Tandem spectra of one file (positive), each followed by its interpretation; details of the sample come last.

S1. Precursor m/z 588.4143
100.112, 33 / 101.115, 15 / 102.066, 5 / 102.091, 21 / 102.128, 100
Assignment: Low-mass fragments fit 102.128 C6H16N+, 102.091 C5H12NO+, 100.112 C6H14N+. No formula scored well. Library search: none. Retention time: 13.8 min.

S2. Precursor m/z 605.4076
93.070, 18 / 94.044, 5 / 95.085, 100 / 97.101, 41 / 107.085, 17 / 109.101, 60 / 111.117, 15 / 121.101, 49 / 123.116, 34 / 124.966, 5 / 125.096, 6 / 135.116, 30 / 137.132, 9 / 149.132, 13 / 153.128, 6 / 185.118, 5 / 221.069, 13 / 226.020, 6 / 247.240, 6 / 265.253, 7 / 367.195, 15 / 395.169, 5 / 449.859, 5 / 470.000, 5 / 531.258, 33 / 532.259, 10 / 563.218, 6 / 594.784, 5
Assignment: Low-mass fragments fit 153.128 C10H17O+, 149.132 C11H17+, 137.132 C10H17+, 135.116 C10H15+, 125.096 C8H13O+, 123.116 C9H15+, 121.101 C9H13+, 111.117 C8H15+, 109.101 C8H13+, 107.085 C8H11+, 97.101 C7H13+, 95.085 C7H11+, 93.070 C7H9+. No formula scored well. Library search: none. Retention time: 14.1 min.

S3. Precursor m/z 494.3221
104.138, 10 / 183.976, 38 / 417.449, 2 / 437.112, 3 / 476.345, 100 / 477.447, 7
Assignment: Best ion formula, uncertain: C24H49NO7P+. Some main peaks are unassigned, so the spectrum may be mixed. Retention time: 14.2 min.

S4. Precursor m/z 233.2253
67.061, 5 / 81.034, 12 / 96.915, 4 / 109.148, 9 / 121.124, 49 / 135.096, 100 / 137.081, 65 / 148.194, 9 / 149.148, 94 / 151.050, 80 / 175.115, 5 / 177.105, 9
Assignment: The ion is C17H29+. This scan alone may not settle the call. Some main peaks are unassigned, so the spectrum may be mixed. Retention time: 14.3 min.

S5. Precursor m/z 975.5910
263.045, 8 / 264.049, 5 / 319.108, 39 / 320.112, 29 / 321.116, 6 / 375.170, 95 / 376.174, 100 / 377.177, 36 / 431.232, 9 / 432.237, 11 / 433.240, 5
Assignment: Best ion formula, uncertain: C58H87O8P2+. What was isolated is the M+2 isotope of that ion. Estimated probability 0.72. Retention time: 14.5 min.

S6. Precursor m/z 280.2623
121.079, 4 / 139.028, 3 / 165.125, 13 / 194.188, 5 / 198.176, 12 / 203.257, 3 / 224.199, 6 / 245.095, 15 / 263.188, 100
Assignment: Best ion formula, uncertain: C18H34NO+. Some main peaks are unassigned, so the spectrum may be mixed. Retention time: 14.8 min.

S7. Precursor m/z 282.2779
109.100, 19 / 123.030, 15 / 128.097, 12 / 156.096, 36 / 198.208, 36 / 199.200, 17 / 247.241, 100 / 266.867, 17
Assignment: The ion is C18H36NO+. Retention time: 14.9 min.

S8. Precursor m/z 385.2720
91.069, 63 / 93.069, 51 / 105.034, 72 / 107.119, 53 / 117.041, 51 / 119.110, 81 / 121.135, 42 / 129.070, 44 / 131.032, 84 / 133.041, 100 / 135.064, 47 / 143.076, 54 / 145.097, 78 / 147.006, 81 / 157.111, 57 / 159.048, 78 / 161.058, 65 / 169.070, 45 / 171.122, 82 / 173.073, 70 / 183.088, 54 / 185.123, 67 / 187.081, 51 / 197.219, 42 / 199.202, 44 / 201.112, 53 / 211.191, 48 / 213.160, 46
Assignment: Low-mass fragments fit 145.097 C6H13N2O2+, 129.070 C10H9+. No formula scored well. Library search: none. Retention time: 15.0 min.

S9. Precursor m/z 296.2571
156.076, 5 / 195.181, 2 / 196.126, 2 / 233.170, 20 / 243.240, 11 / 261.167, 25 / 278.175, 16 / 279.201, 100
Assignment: The ion is C18H34NO2+. This scan alone may not settle the call. Some main peaks are unassigned, so the spectrum may be mixed. Retention time: 15.1 min.

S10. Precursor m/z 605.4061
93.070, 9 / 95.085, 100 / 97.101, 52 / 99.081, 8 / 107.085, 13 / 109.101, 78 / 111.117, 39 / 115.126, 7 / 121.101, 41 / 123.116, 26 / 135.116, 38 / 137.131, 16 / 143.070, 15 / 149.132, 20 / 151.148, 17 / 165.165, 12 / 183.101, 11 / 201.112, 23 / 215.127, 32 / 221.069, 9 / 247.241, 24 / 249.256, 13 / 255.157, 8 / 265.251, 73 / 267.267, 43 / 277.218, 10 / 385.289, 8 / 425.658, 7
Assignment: Tentative formulas, best first: C32H61O8S+ 0.75. Top candidate: [M+H]+ of C32H60O8S. Assuming C32H61O8S+: main product ions: 267.267 C18H35O+, 265.251 C18H33O+, 247.241 C18H31+, 215.127 C11H19O4+, 201.112 C10H17O4+, 183.101 C10H15O3+, 151.148 C11H19+, 149.132 C11H17+, 143.070 C7H11O3+, 135.116 C10H15+, 123.116 C9H15+, 121.101 C9H13+, 111.117 C8H15+, 109.101 C8H13+, 107.085 C8H11+, 99.081 C6H11O+, 97.101 C7H13+, 95.085 C7H11+, 93.070 C7H9+. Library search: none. Retention time: 15.2 min.

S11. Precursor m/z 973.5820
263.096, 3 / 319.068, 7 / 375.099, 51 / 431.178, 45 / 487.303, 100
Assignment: Best ion formula, uncertain: C58H87O8P2+. This scan alone may not settle the call. Retention time: 15.4 min.

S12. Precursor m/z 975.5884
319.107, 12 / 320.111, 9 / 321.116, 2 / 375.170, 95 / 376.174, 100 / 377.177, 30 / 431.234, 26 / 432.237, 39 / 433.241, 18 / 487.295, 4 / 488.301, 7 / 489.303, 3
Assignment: Best ion formula, uncertain: C58H87O8P2+. What was isolated is the M+2 isotope of that ion. Retention time: 15.5 min.

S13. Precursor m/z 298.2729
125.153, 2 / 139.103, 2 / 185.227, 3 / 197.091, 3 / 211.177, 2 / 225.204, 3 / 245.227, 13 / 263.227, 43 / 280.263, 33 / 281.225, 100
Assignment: The ion is C18H36NO2+. This scan alone may not settle the call. Some main peaks are unassigned, so the spectrum may be mixed. Retention time: 15.6 min.

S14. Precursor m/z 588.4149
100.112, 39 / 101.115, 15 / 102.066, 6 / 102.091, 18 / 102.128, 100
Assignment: Low-mass fragments fit 102.128 C6H16N+, 102.091 C5H12NO+, 102.066 C3H8N3O+, 100.112 C6H14N+. No formula scored well. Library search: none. Retention time: 15.7 min.

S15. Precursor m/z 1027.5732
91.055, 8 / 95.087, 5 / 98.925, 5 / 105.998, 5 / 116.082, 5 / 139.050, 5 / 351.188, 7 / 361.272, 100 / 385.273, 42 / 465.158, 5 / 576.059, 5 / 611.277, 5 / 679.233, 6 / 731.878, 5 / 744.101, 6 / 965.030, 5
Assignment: Low-mass fragments fit 139.050 C6H7N2O2+, 91.055 C7H7+. No formula scored well. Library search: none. Retention time: 15.8 min.

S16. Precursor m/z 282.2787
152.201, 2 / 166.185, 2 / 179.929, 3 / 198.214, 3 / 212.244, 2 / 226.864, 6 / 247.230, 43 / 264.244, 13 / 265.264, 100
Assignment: The ion is C18H36NO+. This scan alone may not settle the call. Some main peaks are unassigned, so the spectrum may be mixed. Retention time: 16.0 min.

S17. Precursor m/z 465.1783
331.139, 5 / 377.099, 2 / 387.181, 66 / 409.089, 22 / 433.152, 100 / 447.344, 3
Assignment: Losses from the precursor: CH4O to 433.152. Tentative formulas, best first: C29H25N2O4+ 0.28; C21H29N4O6S+ 0.18. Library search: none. Retention time: 16.1 min.

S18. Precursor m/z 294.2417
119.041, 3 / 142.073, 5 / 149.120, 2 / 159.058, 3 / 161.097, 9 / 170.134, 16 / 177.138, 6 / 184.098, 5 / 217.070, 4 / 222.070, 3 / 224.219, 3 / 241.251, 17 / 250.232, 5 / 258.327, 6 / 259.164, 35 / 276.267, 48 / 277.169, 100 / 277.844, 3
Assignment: The ion is C18H32NO2+. This scan alone may not settle the call. Some main peaks are unassigned, so the spectrum may be mixed. Retention time: 16.2 min.

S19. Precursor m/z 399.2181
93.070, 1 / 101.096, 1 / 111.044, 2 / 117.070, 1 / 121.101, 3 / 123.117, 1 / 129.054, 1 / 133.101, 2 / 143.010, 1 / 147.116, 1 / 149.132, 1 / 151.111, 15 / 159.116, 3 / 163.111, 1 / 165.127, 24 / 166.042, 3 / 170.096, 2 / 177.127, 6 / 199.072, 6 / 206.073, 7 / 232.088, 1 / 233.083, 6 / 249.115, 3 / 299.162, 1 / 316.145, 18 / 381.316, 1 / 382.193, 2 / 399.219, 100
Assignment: Low-mass fragments fit 170.096 C12H12N+, 165.127 C11H17O+, 159.116 C12H15+, 151.111 C10H15O+, 133.101 C10H13+, 129.054 C6H9O3+, 123.117 C9H15+, 121.101 C9H13+, 117.070 C9H9+, 111.044 C6H7O2+, 93.070 C7H9+. No formula scored well. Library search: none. Retention time: 16.3 min.

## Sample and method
Species: Mus musculus
MS platform: LTQ Orbitrap Velos
Preparation in this study: MPLEx chloroform/methanol extraction of homogenized cortex, lipid phase analysed by reversed-phase LC-MS/MS (C18 HSS T3 150 mm column), positive mode, LTQ Orbitrap Velos.
Method: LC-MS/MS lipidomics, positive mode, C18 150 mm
Time: 6 days
Strain: C57BL/6J
Material: brain cortex
Treatment: West Nile virus E218A mutant
Extract: MPLEx chloroform/methanol, lipid phase
Title: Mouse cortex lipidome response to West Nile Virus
